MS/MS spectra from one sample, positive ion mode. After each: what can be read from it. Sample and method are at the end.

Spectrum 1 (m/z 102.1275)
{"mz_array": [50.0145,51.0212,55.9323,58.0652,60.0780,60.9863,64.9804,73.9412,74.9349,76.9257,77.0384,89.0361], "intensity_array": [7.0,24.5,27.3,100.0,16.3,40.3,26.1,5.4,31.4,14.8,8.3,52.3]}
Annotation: Ion C6H16N+, likely [M+H]+ of C6H15N; structure open. Much of the strong signal is not assigned to this ion. Retention time: 5 s.

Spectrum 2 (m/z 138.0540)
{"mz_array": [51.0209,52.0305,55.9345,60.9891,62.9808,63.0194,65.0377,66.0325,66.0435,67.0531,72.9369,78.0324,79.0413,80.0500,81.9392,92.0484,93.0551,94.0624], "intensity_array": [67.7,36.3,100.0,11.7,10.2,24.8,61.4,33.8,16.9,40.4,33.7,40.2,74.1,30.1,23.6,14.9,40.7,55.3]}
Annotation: The ion is C7H8NO2+. This scan alone may not settle the call. Retention time: 5 s.

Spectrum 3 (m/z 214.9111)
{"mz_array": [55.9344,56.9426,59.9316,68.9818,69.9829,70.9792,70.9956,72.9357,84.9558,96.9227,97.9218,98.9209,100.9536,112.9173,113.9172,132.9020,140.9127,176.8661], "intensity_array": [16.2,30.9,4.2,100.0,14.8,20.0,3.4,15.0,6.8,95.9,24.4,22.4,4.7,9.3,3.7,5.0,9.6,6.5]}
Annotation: Likely inorganic or metal-containing ion. Confidence 0.80. Retention time: 15 s.

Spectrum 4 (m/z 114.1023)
{"mz_array": [52.9378,55.0297,55.0523,56.0308,57.9355,59.9322,97.0758], "intensity_array": [7.2,100.0,15.3,3.7,15.4,10.4,4.4], "assignment": ["","C2H3N2+ (loss of C3H9N)","","","","","C5H9N2+ (loss of NH3)"]}
Annotation: Ion C5H12N3+, likely [M+H]+ of C5H11N3; structure open. Class: Organonitrogen compounds. This scan alone may not settle the call. Confidence 0.90. Retention time: 15 s.
Structure candidates for C5H11N3 [M+H]+, most likely first: 0.09 N#CNCCCCN (in silico); 0.04 4-(iminomethylideneamino)butan-2-amine, CC(N)CCN=C=N; 0.04 pyrrolidine-1-carboximidamide, N=C(N)N1CCCC1; 0.83 something else

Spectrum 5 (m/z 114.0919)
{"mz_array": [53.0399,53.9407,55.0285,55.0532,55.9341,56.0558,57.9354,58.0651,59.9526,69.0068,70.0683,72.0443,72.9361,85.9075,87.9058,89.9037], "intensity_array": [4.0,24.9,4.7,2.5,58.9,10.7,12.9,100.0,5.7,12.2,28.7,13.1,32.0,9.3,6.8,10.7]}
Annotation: The ion is C6H12NO+. This scan alone may not settle the call. Much of the strong signal is not assigned to this ion. Retention time: 22 s.

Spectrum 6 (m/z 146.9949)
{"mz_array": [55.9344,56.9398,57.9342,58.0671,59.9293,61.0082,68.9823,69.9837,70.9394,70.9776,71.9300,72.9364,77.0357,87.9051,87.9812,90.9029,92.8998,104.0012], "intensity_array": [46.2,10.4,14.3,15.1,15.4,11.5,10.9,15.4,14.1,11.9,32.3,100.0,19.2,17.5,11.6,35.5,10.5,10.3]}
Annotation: Likely inorganic or metal-containing ion. This scan alone may not settle the call. Confidence 0.78. Retention time: 22 s.

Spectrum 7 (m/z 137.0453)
{"mz_array": [55.0294,56.0132,56.9642,60.9535,60.9869,65.0120,67.0285,72.9360,74.9295,78.0348,82.0379,83.0238,87.9532,90.9783,92.0250,94.0410,105.0202,119.0330], "intensity_array": [100.0,9.0,6.0,5.4,78.6,7.4,17.3,8.2,5.4,12.8,5.5,5.2,6.0,5.3,12.7,5.9,5.1,16.2], "assignment": ["C2H3N2+ (loss of C3H2N2O)","C2H2NO+ (loss of C3H3N3)","","","","C3HN2+ (loss of C2H4N2O)","C3H3N2+ (loss of C2H2N2O)","","","","","C3H3N2O+ (loss of C2H2N2)","","","C4H2N3+ (loss of CH3NO)","C4H4N3+ (loss of HNCO)","C4HN4+ (loss of CH4O)",""]}
Annotation: Tentatively Allopurinol, Oc1ncnc2n[nH]cc12 or a related isomer (C5H4N4O, [M+H]+). Confidence 0.50. Retention time: 23 s.
Structure candidates for C5H4N4O [M+H]+, most likely first: 0.43 Allopurinol, Oc1ncnc2n[nH]cc12; 0.10 3H-pyrazolo[4,3-d]pyrimidin-7-ol, Oc1ncnc2c1N=NC2; 0.06 Hypoxanthine, Oc1ncnc2nc[nH]c12; 0.06 7,9-dihydropurin-8-one, O=c1[nH]c2cncnc2[nH]1; 0.05 1H-pyrimido[4,5-c][1,2,6]oxadiazine, C1=NONc2ncncc21; 0.30 something else

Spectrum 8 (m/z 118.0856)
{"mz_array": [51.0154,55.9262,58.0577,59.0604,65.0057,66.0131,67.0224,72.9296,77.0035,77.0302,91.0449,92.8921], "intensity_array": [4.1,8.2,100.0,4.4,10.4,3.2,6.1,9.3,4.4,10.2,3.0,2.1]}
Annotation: The ion is C5H12NO2+. This scan alone may not settle the call. Much of the strong signal is not assigned to this ion. Retention time: 24 s.

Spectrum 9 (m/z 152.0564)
{"mz_array": [52.0069,53.0036,55.0175,55.9221,63.0092,65.0252,67.0290,67.9896,74.9195,77.0262,80.0103,84.0536,88.8960,90.0176,90.8907,107.0329,116.0393,132.0348], "intensity_array": [7.6,9.5,100.0,10.8,7.5,13.0,6.1,10.8,26.6,7.1,13.7,9.1,7.2,7.2,14.8,14.5,8.0,8.4], "assignment": ["","","","","","","C3H3N2+ (loss of C2H3N3O)","","","","","","","","","","",""]}
Annotation: Tentative composition C5H6N5O+. Confidence 0.62. Retention time: 24 s.

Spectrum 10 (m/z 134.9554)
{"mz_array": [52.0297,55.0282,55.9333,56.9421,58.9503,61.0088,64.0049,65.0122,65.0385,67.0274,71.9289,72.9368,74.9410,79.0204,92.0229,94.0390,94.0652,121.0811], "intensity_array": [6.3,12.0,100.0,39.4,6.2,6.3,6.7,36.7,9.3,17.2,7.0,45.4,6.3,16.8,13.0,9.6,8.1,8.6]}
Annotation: Reads as iron adduct ion (FeC2H7OS+). Confidence 0.93. Retention time: 27 s.

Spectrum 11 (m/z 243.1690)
{"mz_array": [55.0525,58.0645,67.0532,70.0620,72.0787,81.0305,82.0702,84.0813,85.0859,114.0864,116.1060,124.1098,124.9742,127.0527,127.1252,150.9626,152.1046,197.1607], "intensity_array": [6.9,100.0,2.1,2.6,10.2,4.1,3.9,34.7,2.4,2.1,4.0,5.8,2.2,2.4,3.0,2.5,2.6,8.7], "assignment": ["","C3H8N+ (loss of C9H15NO3)","","","","","","C5H10N+ (loss of C7H13NO3)","","","","","","","","","",""]}
Annotation: Ion C12H23N2O3+, likely [M+H]+ of C12H22N2O3; structure open. Confidence 0.80. Retention time: 29 s.

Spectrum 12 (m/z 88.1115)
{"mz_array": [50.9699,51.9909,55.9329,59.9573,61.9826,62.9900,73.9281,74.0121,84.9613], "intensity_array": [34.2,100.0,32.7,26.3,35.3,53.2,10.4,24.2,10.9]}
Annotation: Tentative composition C5H14N+. Much of the strong signal is not assigned to this ion. Retention time: 29 s.

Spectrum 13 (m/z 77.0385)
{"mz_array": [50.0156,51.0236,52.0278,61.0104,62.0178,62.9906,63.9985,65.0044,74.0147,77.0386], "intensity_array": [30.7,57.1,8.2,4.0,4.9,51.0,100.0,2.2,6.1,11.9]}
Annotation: Tentative composition C6H5+. This scan alone may not settle the call. Much of the strong signal is not assigned to this ion. Retention time: 37 s.

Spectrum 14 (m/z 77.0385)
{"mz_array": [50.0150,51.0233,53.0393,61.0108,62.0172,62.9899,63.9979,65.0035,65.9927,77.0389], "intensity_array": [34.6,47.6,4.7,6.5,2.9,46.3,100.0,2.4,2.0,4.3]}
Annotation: Tentative composition C6H5+. This scan alone may not settle the call. Much of the strong signal is not assigned to this ion. Retention time: 38 s.

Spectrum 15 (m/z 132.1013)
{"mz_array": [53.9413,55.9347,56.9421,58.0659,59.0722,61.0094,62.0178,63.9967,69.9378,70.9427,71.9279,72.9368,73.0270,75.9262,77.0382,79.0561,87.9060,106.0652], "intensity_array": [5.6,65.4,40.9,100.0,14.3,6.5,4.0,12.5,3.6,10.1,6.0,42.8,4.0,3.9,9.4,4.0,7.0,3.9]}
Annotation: Ion C6H14NO2+, likely [M+H]+ of C6H13NO2; structure open. Much of the strong signal is not assigned to this ion. Retention time: 44 s.

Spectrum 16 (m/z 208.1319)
{"mz_array": [77.0361,79.0516,94.0648,106.0671,107.0722,108.0724,109.0739,120.0809,121.0882,122.0899,123.0954,134.0953,149.1098,162.0895,180.1000], "intensity_array": [4.8,4.7,2.8,19.4,4.1,3.3,2.1,16.5,100.0,6.5,3.2,6.6,2.5,3.1,3.8], "assignment": ["","","","","","","","C8H10N+ (loss of C4H8O2)","","","","C9H12N+ (loss of C3H6O2)","","",""]}
Annotation: The ion is C12H18NO2+. This scan alone may not settle the call. Confidence 0.97. Retention time: 47 s.

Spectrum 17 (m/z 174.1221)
{"mz_array": [55.0282,57.0696,57.9345,58.0653,59.0735,60.0813,65.0388,70.0664,70.9427,72.0559,77.0386,92.0528,107.0713,118.0632,120.0503,134.0602,161.0700,163.0773], "intensity_array": [100.0,11.7,16.6,69.3,15.2,12.2,21.5,10.1,12.0,50.5,31.0,13.0,13.7,11.2,10.4,13.8,11.7,17.3], "assignment": ["C2H3N2+ (loss of C5H13NO2)","C4H9+ (loss of C3H7N3O2)","","C3H8N+ (loss of C4H8N2O2)","","C3H10N+ (loss of C4H6N2O2)","C5H5+ (loss of C2H11N3O2)","C4H8N+ (loss of C3H8N2O2)","","","C6H5+ (loss of CH11N3O2)","","","","","","",""]}
Annotation: Tentative composition C7H16N3O2+. This scan alone may not settle the call. Confidence 0.85. Retention time: 50 s.

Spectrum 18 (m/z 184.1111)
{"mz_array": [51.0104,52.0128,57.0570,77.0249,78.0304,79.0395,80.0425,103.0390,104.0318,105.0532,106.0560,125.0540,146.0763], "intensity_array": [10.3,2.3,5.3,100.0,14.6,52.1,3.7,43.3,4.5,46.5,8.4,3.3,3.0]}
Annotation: The ion is C13H14N+. This scan alone may not settle the call. Much of the strong signal is not assigned to this ion. Retention time: 55 s.

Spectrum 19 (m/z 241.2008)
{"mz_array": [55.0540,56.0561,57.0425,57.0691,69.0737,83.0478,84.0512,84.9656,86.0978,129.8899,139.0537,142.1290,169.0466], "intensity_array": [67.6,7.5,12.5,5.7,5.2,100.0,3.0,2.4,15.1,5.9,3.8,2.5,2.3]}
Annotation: Small ions: 86.0978 C5H12N+. Possible markers: 86.0978 (leucine or isoleucine immonium). Candidate ion formulas, none certain: C12H25N4O+, score 0.12. Retention time: 58 s.

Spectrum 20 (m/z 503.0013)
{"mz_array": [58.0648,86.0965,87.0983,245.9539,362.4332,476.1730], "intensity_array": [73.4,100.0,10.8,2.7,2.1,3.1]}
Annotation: Small ions: 86.0965 C5H12N+, 58.0648 C3H8N+. Possible markers: 86.0965 (leucine or isoleucine immonium). Candidate ion formulas, none certain: C12H17N4O12P2S+, score 0.18. Retention time: 59 s.

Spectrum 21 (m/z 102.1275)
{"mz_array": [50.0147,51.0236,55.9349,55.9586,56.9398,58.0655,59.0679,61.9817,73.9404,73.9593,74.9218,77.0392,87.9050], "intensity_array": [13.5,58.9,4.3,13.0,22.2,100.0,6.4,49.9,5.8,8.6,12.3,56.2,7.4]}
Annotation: The ion is C6H16N+. This scan alone may not settle the call. Retention time: 66 s.

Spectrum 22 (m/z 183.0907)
{"mz_array": [77.0390,106.0212,115.0545,116.0616,128.0635,129.0687,140.0532,141.0557,142.0630,155.0667,166.0704,167.0681,168.0714,169.0708,181.0746,183.0892], "intensity_array": [3.4,2.1,100.0,12.4,3.9,5.6,5.1,9.7,10.4,4.7,2.7,2.7,8.8,3.0,14.4,18.8], "assignment": ["","","C9H7+ (loss of C3H4N2)","","","C10H9+ (loss of C2H2N2)","","","","","","","","","",""]}
Annotation: Likely Harman, Cc1nccc2c1[nH]c1ccccc12 (C12H10N2, [M+H]+). Class: Harmala alkaloids. Confidence 0.90. Retention time: 70 s.
Structure candidates for C12H10N2 [M+H]+, most likely first: 0.90 Harman, Cc1nccc2c1[nH]c1ccccc12; 0.10 something else

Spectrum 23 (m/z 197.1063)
{"mz_array": [66.0454,69.0729,78.0347,80.0494,90.9781,91.0514,107.8962,115.0287,115.0562,118.8833,141.0526,154.0643,155.0712,181.0763,182.0852,183.0859,184.1061,195.0889], "intensity_array": [9.1,11.3,6.2,9.5,5.9,6.9,7.7,7.2,23.0,11.0,5.6,31.4,24.4,32.5,100.0,20.3,5.7,7.6], "assignment": ["","","C5H4N+ (loss of C8H9N)","C5H6N+ (loss of C8H7N)","","","","","","","","C11H8N+ (loss of C2H5N)","","C12H9N2+ (loss of CH4)","","","",""]}
Annotation: Ion C13H13N2+, likely [M+H]+ of C13H12N2; structure open. This scan alone may not settle the call. Confidence 0.91. Retention time: 79 s.
Structure candidates for C13H12N2 [M+H]+, most likely first: 0.40 Ethylbeta-carboline, CCc1nccc2c1[nH]c1ccccc12; 0.60 something else

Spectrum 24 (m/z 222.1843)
{"mz_array": [61.0107,81.0718,103.0517,106.0643,120.0851,121.0881,134.0952,136.1091,137.0802,148.1127,149.1157,150.1241,162.1249,164.1060,180.1347,192.1390,193.1469,208.0946], "intensity_array": [11.9,11.6,10.3,18.7,20.1,30.1,14.1,11.7,11.8,100.0,19.5,25.2,16.4,12.4,14.3,58.4,17.5,11.7], "assignment": ["","","","C7H8N+ (loss of C7H16O)","","","C9H12N+ (loss of C5H12O)","","","C10H14N+ (loss of C4H10O)","","","","C10H14NO+ (loss of C4H10)","","C12H18NO+ (loss of C2H6)","",""]}
Annotation: Ion C14H24NO+, likely [M+H]+ of C14H23NO; structure open. Confidence 0.74. Retention time: 85 s.

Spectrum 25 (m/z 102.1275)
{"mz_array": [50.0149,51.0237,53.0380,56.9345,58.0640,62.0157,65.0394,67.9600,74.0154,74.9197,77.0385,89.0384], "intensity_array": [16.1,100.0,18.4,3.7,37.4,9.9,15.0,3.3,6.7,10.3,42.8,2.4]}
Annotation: The ion is C6H16N+. This scan alone may not settle the call. Retention time: 90 s.

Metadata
Study organism: Marine sponges, algae and tunicates
Study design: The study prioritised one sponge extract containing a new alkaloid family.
Material: marine sponge n-BuOH extract
Method: UPLC-QTOF MS/MS, Agilent 6545
Extract: n-BuOH partition of EtOH extract
Dataset: Marine Specimens Lab
Accession: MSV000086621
